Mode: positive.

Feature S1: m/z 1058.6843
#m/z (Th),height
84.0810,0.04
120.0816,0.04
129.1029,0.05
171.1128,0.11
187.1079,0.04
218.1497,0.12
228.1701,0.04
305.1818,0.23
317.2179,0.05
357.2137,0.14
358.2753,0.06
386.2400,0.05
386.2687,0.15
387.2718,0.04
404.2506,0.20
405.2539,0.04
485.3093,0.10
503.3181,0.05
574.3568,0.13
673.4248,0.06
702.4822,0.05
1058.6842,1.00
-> Fragments with one fitting formula: 129.1029 C6H13N2O+, 120.0816 C8H10N+, 84.0810 C5H10N+. tR 12.3 min.

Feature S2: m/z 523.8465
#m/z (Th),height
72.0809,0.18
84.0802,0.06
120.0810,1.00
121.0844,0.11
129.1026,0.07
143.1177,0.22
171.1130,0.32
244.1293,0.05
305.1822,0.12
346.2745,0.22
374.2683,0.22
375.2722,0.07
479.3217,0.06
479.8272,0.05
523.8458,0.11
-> Fragments with one fitting formula: 129.1026 C6H13N2O+, 120.0810 C8H10N+, 84.0802 C5H10N+, 72.0809 C4H10N+. tR 12.3 min.

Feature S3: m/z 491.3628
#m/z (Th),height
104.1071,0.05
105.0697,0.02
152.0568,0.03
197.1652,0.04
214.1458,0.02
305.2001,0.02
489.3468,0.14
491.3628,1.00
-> Formula candidates: C32H47N2O2+ (score 0.55, explains 87%). The first would be C32H46N2O2 as [M+H]+. If C32H47N2O2+: fragments: 305.2001 C21H25N2+, 197.1652 C11H21N2O+, 105.0697 C8H9+, 104.1071 C5H14NO+. tR 12.5 min.

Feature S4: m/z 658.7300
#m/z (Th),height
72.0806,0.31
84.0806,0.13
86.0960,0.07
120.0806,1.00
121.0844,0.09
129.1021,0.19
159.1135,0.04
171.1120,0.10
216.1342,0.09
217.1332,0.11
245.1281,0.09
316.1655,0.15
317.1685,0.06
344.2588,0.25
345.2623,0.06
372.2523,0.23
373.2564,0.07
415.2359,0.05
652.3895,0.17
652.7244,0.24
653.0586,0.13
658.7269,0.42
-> Fragments with one fitting formula: 120.0806 C8H10N+, 86.0960 C5H12N+, 84.0806 C5H10N+, 72.0806 C4H10N+. tR 12.5 min.

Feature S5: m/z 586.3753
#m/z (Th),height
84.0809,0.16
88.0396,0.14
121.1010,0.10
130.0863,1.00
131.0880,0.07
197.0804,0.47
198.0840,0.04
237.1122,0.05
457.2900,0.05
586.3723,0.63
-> Fragments with one fitting formula: 121.1010 C9H13+, 88.0396 C3H6NO2+, 84.0809 C5H10N+. tR 12.6 min.

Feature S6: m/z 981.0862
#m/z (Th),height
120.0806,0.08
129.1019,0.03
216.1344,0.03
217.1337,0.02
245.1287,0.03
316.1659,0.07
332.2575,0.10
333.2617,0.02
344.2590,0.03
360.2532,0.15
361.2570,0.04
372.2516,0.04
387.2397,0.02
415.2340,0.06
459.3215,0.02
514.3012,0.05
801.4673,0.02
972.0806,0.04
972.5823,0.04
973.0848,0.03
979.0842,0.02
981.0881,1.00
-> Fragments with one fitting formula: 120.0806 C8H10N+. tR 12.6 min.

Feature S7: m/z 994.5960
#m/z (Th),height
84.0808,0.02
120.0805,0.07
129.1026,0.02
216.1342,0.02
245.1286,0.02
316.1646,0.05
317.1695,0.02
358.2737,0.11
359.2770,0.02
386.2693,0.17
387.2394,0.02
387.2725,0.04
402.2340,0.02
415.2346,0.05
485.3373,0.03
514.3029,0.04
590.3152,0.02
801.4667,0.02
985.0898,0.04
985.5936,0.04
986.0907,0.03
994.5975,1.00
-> Fragments with one fitting formula: 129.1026 C6H13N2O+, 120.0805 C8H10N+, 84.0808 C5H10N+. tR 12.9 min.

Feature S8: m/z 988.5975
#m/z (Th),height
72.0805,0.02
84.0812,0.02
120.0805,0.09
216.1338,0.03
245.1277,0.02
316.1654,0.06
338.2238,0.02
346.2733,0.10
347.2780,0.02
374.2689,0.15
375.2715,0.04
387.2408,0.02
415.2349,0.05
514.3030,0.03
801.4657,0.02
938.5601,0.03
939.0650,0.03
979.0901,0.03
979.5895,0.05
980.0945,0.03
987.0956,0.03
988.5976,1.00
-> Fragments with one fitting formula: 120.0805 C8H10N+, 84.0812 C5H10N+, 72.0805 C4H10N+. tR 13.0 min.

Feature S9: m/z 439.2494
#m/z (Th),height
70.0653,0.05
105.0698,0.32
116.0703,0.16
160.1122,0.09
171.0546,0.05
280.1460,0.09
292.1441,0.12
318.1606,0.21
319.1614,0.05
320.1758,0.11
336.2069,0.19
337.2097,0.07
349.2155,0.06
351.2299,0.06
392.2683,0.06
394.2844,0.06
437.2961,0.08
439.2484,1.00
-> Fragments with one fitting formula: 160.1122 C11H14N+, 116.0703 C5H10NO2+, 105.0698 C8H9+, 70.0653 C4H8N+. tR 13.1 min.

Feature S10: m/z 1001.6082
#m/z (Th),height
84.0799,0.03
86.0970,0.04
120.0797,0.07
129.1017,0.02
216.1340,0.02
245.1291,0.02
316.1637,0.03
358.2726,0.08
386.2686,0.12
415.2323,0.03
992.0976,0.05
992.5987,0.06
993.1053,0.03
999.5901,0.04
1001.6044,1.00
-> Fragments with one fitting formula: 86.0970 C5H12N+, 84.0799 C5H10N+. tR 13.2 min.

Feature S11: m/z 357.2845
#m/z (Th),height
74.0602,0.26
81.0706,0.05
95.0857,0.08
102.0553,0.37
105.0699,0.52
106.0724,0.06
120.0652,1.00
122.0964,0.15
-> Fragments with one fitting formula: 122.0964 C8H12N+, 120.0652 C4H10NO3+, 105.0699 C8H9+, 102.0553 C4H8NO2+, 95.0857 C7H11+, 81.0706 C6H9+, 74.0602 C3H8NO+. Formula candidates: C18H37N4O3+ (score 0.12, explains 94%). tR 13.4 min.

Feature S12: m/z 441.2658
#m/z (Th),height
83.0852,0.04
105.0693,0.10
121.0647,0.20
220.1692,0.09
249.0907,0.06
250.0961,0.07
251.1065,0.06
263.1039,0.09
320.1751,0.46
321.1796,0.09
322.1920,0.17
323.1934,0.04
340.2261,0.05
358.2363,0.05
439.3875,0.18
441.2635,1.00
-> Fragments with one fitting formula: 105.0693 C8H9+, 83.0852 C6H11+. tR 14.0 min.

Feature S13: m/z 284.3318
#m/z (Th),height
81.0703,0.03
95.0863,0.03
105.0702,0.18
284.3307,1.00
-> Best ion formula, uncertain: C19H42N+. tR 14.1 min.

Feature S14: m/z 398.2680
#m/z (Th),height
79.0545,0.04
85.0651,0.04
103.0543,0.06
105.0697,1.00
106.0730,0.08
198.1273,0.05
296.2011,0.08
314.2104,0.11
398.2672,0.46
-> Best ion formula, uncertain: C25H36NO3+. tR 14.6 min.
Assigned peaks: 103.0543 = C8H7+; 105.0697 = C8H9+; 198.1273 = C14H16N+; 296.2011 = C20H26NO+; 314.2104 = C20H28NO2+ loss of C5H8O; 398.2672 = C25H36NO3+ (precursor)

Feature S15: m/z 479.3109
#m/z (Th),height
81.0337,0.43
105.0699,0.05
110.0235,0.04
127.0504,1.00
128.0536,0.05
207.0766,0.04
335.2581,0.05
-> Best ion formula, uncertain: C26H43N2O6+. Likely class: Pyrimidine nucleosides. tR 14.6 min.
Ranked candidates for C26H42N2O6 [M+H]+: CCCCCCC=CCCCCCCCC(=O)OCC1OC(n2cc(C)c(=O)[nH]c2=O)CC1O (in silico) (0.12); other (0.88)
Assigned peaks: 81.0337 = C5H5O+; 105.0699 = C8H9+; 110.0235 = C5H4NO2+; 127.0504 = C5H7N2O2+; 335.2581 = C21H35O3+

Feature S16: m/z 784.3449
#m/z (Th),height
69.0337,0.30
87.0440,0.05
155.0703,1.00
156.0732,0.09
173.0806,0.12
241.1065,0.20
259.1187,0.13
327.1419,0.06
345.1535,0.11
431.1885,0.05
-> Fragments with one fitting formula: 155.0703 C8H11O3+, 69.0337 C4H5O+. tR 15.0 min.

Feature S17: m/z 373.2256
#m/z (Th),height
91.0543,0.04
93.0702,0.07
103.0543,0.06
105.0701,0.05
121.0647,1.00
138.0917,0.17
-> Fragments with one fitting formula: 138.0917 C8H12NO+, 105.0701 C8H9+, 103.0543 C8H7+, 93.0702 C7H9+. Formula candidates: C25H29N2O+ (score 0.25, explains 100%). tR 15.1 min.

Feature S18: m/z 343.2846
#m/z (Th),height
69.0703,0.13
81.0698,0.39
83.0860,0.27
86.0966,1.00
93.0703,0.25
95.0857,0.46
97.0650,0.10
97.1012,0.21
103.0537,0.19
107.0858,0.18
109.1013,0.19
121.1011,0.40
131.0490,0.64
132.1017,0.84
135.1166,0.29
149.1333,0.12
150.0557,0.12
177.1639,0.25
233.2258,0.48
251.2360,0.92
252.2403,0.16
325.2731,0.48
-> Precursor loses H2O to 325.2731. Fragments with one fitting formula: 135.1166 C10H15+, 121.1011 C9H13+, 109.1013 C8H13+, 107.0858 C8H11+, 103.0537 C8H7+, 97.1012 C7H13+, 97.0650 C6H9O+, 95.0857 C7H11+, 93.0703 C7H9+, 86.0966 C5H12N+, 83.0860 C6H11+, 81.0698 C6H9+, 69.0703 C5H9+. tR 15.3 min.

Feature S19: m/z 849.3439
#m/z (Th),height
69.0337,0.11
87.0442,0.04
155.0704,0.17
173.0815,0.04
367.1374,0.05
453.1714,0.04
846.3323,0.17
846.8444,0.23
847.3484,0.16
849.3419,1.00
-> Fragments with one fitting formula: 155.0704 C8H11O3+, 87.0442 C4H7O2+, 69.0337 C4H5O+. tR 15.3 min.

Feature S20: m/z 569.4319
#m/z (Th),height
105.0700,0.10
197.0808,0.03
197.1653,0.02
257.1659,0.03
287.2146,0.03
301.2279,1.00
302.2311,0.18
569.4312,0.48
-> Fragments with one fitting formula: 105.0700 C8H9+. Formula candidates: C35H57N2O4+ (score 0.45, explains 92%). tR 15.3 min.

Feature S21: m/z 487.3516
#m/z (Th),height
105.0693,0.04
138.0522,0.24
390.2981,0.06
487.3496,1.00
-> Best ion formula, uncertain: C27H48N2NaO4+. tR 15.5 min.
Assigned peaks: 105.0693 = C8H9+; 138.0522 = C5H9NNaO2+; 487.3496 = C27H48N2NaO4+ (precursor)

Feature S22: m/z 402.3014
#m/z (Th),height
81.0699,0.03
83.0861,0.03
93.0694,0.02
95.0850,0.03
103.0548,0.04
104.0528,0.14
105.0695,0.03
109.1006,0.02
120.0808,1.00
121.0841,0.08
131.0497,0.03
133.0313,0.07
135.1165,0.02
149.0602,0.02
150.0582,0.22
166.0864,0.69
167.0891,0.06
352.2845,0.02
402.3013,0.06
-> A weak lead: FA 16:1 amide of phenylalanine, C25H39NO3, [M+H]+. tR 15.6 min.
Assigned peaks: 120.0808 = C8H10N+; 166.0864 = C9H12NO2+; 402.3013 = C25H40NO3+ (precursor)

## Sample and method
Organism or sample type: Pseudoalteromonas
Acquired on: impact II
Run details: extract: dried (lyophilized) material; material: bacterial culture from coral isolate
Keywords: microbeMAAST, Burkholderia, Virbrio
MassIVE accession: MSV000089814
